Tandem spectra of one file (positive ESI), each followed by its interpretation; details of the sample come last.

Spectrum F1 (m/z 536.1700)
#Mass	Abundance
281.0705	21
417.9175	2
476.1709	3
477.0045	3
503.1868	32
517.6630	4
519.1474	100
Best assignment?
Reads as siloxane background ion. A better scan would help confirm this. Confidence 0.93. Elutes at 89.3 min.

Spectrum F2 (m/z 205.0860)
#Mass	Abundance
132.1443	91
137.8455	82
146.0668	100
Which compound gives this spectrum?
Best ion formula, uncertain: C12H13O3+. Elutes at 89.2 min.

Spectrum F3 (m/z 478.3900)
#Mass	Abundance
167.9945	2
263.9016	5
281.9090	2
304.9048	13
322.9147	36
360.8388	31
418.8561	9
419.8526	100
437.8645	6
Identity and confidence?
Best ion formula, uncertain: C29H52NO4+. A better scan would help confirm this. Some main peaks are unassigned, so the spectrum may be mixed. Elutes at 88.6 min.

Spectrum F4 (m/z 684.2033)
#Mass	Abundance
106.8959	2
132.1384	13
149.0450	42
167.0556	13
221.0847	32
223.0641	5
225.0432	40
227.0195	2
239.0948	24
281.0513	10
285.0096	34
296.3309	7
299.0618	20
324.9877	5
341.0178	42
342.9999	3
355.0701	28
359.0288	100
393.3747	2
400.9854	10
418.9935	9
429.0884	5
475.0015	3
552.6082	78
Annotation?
Reads as siloxane background ion. Confidence 0.95. Elutes at 88.3 min.

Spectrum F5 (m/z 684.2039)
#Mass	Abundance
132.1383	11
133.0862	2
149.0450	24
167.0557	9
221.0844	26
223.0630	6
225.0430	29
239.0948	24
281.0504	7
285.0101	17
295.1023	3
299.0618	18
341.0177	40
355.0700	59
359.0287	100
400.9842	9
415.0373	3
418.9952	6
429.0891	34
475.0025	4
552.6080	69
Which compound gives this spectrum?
Reads as siloxane background ion. Confidence 0.95. Elutes at 89.5 min.

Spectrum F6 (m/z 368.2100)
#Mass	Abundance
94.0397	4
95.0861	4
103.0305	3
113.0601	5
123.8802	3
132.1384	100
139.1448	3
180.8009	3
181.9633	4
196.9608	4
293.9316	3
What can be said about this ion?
Ranked ion formulas (unconfirmed): C19H31ClN3O2+, score 0.18. Low-mass fragments fit 132.1384 C7H18NO+. Elutes at 89.1 min.

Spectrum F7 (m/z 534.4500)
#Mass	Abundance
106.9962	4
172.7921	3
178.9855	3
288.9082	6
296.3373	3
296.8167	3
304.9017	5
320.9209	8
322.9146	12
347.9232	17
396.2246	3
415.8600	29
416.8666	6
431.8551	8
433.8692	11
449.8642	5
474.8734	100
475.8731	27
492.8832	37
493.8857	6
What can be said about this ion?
Best ion formula, uncertain: C33H60NO4+. A better scan would help confirm this. Elutes at 88.6 min.

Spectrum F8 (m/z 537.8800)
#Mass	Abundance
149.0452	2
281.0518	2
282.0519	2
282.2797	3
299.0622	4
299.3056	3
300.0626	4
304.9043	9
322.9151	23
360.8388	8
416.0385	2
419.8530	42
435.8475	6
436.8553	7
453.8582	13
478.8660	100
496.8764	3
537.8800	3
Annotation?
Reads as inorganic or metal-containing ion. Confidence 0.80. Elutes at 89.3 min.

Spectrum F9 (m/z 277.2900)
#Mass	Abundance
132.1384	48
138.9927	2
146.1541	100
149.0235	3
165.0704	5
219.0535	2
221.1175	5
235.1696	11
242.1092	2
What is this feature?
No confident match or formula. Elutes at 89.9 min.

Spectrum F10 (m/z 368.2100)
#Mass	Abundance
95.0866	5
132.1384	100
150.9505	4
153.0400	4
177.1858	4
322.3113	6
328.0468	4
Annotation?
Ranked ion formulas (unconfirmed): C16H34NO6S+, score 0.10. Low-mass fragments fit 132.1384 C7H18NO+. Elutes at 88.0 min.

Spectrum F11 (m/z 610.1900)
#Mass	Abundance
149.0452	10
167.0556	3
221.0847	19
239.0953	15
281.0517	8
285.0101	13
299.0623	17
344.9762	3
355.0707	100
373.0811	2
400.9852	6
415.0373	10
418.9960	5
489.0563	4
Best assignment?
Reads as siloxane background ion. Confidence 0.95. Elutes at 89.3 min.

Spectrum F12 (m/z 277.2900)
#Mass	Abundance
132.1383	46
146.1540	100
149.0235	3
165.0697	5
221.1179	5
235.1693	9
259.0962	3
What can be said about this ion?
Not annotated. Elutes at 88.7 min.

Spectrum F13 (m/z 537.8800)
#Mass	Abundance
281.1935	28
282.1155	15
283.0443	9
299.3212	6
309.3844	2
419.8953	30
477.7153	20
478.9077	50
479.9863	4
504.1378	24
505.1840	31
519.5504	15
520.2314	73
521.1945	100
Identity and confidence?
Reads as inorganic or metal-containing ion. A better scan would help confirm this. Confidence 0.78. Elutes at 88.1 min.

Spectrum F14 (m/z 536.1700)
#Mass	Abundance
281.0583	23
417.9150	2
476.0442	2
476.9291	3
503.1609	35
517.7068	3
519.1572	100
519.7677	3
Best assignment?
Reads as siloxane background ion. A better scan would help confirm this. Confidence 0.93. Elutes at 88.2 min.

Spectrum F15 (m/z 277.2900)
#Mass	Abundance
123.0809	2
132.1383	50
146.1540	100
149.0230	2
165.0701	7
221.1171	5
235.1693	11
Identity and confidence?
Unassigned. Elutes at 87.6 min.

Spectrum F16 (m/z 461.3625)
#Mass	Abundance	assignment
95.0859	8	C7H11+
109.1015	7	C8H13+
137.0575	7
143.8661	5
149.0235	100	C8H5O3+
181.0852	9	C10H13O3+
188.1408	5
195.0981	5
197.0787	9
213.9718	5
248.2213	5
255.1187	16
269.1350	7
323.8697	5
404.7878	5
461.3576	22	C29H49O4+ (precursor)
Identity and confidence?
Best ion formula, uncertain: C29H49O4+. This spectrum alone may not be enough to confirm it. Confidence 0.71. Elutes at 87.7 min.

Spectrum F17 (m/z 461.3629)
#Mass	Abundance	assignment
95.0856	5	C7H11+
123.0407	9
128.8463	4
129.9292	5
149.0233	100	C8H5O3+
154.9987	4
167.0368	6
181.0849	7
197.1519	4
219.0239	6
223.0677	5
235.9062	6
255.1206	17
269.1354	11
269.9753	4
311.7392	5
313.1641	5
321.0943	5
325.7865	5
390.7510	5
461.3560	16
What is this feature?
Best ion formula, uncertain: C29H49O4+. This spectrum alone may not be enough to confirm it. Confidence 0.60. Elutes at 90.0 min.

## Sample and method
Organism: Homo sapiens
Acquired on: LTQ Orbitrap Velos
Study design: Lipidomics of primary human airway epithelial cells infected with recombinant icMERS-CoV or mock-treated, sampled over a 0 to 48 h time course. The design compares infected with time-matched mock cells to define the host lipid response.
Sample: extract: MPLEx chloroform/methanol, lipid phase; method: lipidomics, positive mode, LC-MS/MS, LTQ Orbitrap Velos; time: 12 h; treatment: icMERS-CoV infection; material: primary human airway epithelial cells
Project: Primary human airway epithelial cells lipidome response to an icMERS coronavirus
